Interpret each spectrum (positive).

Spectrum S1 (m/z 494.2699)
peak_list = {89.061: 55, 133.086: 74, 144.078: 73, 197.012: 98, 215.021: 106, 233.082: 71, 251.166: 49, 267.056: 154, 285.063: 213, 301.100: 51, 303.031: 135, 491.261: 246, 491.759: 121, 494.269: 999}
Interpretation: Ion formula probably C24H41NNaO8+. This ion alone may not settle the call. It comes off at 233 s.

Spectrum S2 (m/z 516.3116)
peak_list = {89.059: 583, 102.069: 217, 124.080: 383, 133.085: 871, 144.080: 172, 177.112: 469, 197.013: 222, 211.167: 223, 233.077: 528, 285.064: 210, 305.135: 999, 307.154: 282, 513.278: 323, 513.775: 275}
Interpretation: Ion formula probably C26H46NO9+. A better scan would help confirm this. It comes off at 237 s.

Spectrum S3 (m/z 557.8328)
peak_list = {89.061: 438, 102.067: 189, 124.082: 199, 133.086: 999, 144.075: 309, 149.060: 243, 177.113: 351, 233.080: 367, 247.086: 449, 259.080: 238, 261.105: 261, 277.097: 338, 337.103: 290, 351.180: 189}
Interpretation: Fragments with one fitting formula: 144.075 C5H10N3O2+, 89.061 C4H9O2+. Possible markers: 89.061 (polyethylene glycol unit). Formula: undetermined. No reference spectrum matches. It comes off at 241 s.

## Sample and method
Organism or sample type: Homo sapiens
MS platform: maXis
Preparation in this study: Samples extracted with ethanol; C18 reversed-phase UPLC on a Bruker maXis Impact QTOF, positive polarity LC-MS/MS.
Method: C18 RP-UPLC maXis Impact positive mode
Material: skin swab
Clinical group: healthy late preterm infant
Repository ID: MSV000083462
